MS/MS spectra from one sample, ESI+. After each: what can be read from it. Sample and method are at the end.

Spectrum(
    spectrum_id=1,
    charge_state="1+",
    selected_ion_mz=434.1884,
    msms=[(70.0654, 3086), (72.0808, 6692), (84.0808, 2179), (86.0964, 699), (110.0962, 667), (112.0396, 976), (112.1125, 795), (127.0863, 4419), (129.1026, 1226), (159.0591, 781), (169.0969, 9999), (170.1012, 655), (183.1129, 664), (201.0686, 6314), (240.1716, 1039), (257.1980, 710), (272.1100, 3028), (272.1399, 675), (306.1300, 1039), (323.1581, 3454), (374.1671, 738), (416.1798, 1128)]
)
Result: Likely formula C17H31N5O4S2 ([M+H]+, ion C17H32N5O4S2+). Retention 0.4 min.
Peaks: 70.0654 = C4H8N+; 72.0808 = C4H10N+; 84.0808 = C5H10N+; 86.0964 = C5H12N+; 110.0962 = C7H12N+; 112.0396 = C5H6NO2+; 112.1125 = C7H14N+; 127.0863 = C6H11N2O+; 129.1026 = C6H13N2O+; 159.0591 = C6H11N2OS+; 169.0969 = C8H13N2O2+; 183.1129 = C9H15N2O2+; 306.1300 = C12H24N3O2S2+; 374.1671 = C15H28N5O2S2+ (C2H4O2 lost)

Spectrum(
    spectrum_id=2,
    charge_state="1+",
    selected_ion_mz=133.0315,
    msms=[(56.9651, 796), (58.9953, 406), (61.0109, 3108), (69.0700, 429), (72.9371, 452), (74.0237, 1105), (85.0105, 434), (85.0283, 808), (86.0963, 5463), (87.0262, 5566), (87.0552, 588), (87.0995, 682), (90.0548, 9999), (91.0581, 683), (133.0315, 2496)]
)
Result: Losses from the precursor: CH2O2 to 87.0262. Fragments with one fitting formula: 87.0552 C3H7N2O+, 85.0283 C4H5O2+. Retention 0.3 min.

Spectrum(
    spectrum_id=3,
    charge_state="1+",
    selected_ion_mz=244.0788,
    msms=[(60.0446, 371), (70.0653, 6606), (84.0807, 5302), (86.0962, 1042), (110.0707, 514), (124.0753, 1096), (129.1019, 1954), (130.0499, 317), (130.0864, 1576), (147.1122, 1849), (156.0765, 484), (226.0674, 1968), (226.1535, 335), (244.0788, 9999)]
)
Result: [M+Na]+ of C8H15NO6; a weak lead is N-acetylglucosamine, CC(=O)NC1C(O)OC(CO)C(O)C1O or something close to it. Class: Organooxygen compounds. Retention 0.3 min.
Peaks: 60.0446 = C2H6NO+; 70.0653 = C4H8N+; 84.0807 = C5H10N+; 86.0962 = C5H12N+; 124.0753 = C7H10NO+; 130.0499 = C5H8NO3+; 130.0864 = C6H12NO2+; 226.0674 = C8H13NNaO5+ (H2O lost); 244.0788 = precursor
Chance of each structure for C8H15NO6 [M+Na]+: N-acetylglucosamine, CC(=O)NC1C(O)OC(CO)C(O)C1O 0.33; N-Acetyl-D-Mannosamine, CC(=O)NC(C=O)C(O)C(O)C(O)CO 0.19; other 0.48

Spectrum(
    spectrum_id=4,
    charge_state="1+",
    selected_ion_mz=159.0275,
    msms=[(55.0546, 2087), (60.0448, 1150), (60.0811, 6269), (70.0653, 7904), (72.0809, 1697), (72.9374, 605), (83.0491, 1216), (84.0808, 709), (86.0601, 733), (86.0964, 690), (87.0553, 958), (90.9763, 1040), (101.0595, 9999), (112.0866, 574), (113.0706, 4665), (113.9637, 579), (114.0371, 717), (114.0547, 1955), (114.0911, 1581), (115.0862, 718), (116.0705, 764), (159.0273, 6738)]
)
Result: The ion is C5H4N4NaO+. May be an in-source fragment. Some main peaks are unassigned, so the spectrum may be mixed. Retention 0.3 min.

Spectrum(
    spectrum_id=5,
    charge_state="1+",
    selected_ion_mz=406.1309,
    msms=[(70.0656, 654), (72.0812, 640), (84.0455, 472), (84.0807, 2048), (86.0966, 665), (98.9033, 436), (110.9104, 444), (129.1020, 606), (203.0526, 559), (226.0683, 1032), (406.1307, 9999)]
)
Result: [M+Na]+ of C14H25NO11; probably Glycan Lacto-N-biose, CC(=O)NC1C(O)OC(CO)C(O)C1OC1OC(CO)C(O)C(O)C1O or a near isomer. Class: Organooxygen compounds. A better scan would help confirm this. Retention 0.4 min.
Peaks: 70.0656 = C4H8N+; 72.0812 = C4H10N+; 84.0807 = C5H10N+; 86.0966 = C5H12N+; 203.0526 = C6H12NaO6+; 226.0683 = C8H13NNaO5+; 406.1307 = precursor
Chance of each structure for C14H25NO11 [M+Na]+: GlcNAcbeta1-3Galbeta, CC(=O)NC1C(OC2C(O)C(O)OC(CO)C2O)OC(CO)C(O)C1O 0.15; beta-GalNAc-(1->4)-Gal, CC(=O)NC1C(OC2C(CO)OC(O)C(O)C2O)OC(CO)C(O)C1O 0.05; Glycan Lacto-N-biose, CC(=O)NC1C(O)OC(CO)C(O)C1OC1OC(CO)C(O)C(O)C1O 0.03; 1D-myo-inositol 2-acetamido-2-deoxy-glucopyranoside, CC(=O)NC1C(OC2C(O)C(O)C(O)C(O)C2O)OC(CO)C(O)C1O 0.03; CC(=O)NC1C(CO)OC(O)C(O)C1OC1OC(CO)C(O)C(O)C1O 0.03; other 0.71

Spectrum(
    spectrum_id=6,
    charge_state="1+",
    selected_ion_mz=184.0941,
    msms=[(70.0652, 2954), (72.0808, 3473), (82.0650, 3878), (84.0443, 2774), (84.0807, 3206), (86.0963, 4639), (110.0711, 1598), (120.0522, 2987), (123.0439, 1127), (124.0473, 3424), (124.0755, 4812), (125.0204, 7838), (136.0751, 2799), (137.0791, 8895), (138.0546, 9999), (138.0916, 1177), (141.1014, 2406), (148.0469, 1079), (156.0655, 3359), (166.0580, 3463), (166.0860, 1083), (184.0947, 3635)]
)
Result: The ion is C7H15NNaO3+. A better scan would help confirm this. Retention 0.3 min.

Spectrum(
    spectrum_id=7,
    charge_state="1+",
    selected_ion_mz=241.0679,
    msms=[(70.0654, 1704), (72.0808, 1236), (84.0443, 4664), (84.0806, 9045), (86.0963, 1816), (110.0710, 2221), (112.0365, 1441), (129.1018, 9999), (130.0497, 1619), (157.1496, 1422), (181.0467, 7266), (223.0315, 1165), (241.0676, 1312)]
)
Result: Losses from the precursor: C2H4O2 to 181.0467. Fragments with one fitting formula: 130.0497 C5H8NO3+, 110.0710 C5H8N3+, 84.0443 C4H6NO+, 70.0654 C4H8N+. Often a marker: 110.0710 (histidine immonium), 84.0443 (glutamate or glutamine fragment), 70.0654 (proline immonium); isomers are possible. Retention 0.3 min.

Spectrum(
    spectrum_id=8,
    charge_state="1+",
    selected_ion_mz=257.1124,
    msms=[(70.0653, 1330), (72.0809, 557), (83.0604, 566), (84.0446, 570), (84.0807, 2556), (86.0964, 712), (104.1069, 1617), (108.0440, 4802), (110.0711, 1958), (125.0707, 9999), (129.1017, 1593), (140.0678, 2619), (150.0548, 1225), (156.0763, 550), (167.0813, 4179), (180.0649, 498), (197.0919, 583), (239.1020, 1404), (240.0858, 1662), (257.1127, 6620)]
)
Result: [M+H]+ of C11H16N2O5; best candidate, uncertain: 1-(beta-Ribofuranosyl)-1,4-dihydronicotinamide, NC(=O)C1=CN(C2OC(CO)C(O)C2O)C=CC1. Retention 0.4 min.
Peaks: 70.0653 = C4H8N+; 72.0809 = C4H10N+; 83.0604 = C4H7N2+; 84.0446 = C4H6NO+; 84.0807 = C5H10N+; 86.0964 = C5H12N+; 104.1069 = C5H14NO+; 108.0440 = C6H6NO+; 125.0707 = C6H9N2O+; 129.1017 = C6H13N2O+; 150.0548 = C8H8NO2+; 167.0813 = C8H11N2O2+ (C3H6O3 lost); 180.0649 = C9H10NO3+ (C2H7NO2 lost); 197.0919 = C9H13N2O3+ (C2H4O2 lost); 239.1020 = C11H15N2O4+ (H2O lost); 240.0858 = C11H14NO5+ (NH3 lost); 257.1127 = precursor
Chance of each structure for C11H16N2O5 [M+H]+: 1-(beta-Ribofuranosyl)-1,4-dihydronicotinamide, NC(=O)C1=CN(C2OC(CO)C(O)C2O)C=CC1 0.53; O=C(NC1OC(CO)C(O)C1O)C1C=NC=CC1 0.06; other 0.41

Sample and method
Organism or sample type: Rattus norvegicus
Acquired on: Q Exactive
Study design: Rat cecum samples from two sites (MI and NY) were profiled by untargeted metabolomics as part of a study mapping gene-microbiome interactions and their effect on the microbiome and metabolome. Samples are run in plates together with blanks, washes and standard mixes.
Extract: 50% MeOH
Setting: site NY
Material: cecum
Method: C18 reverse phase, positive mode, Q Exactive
Data set: CMI - SEED - Cecum Metabolomics
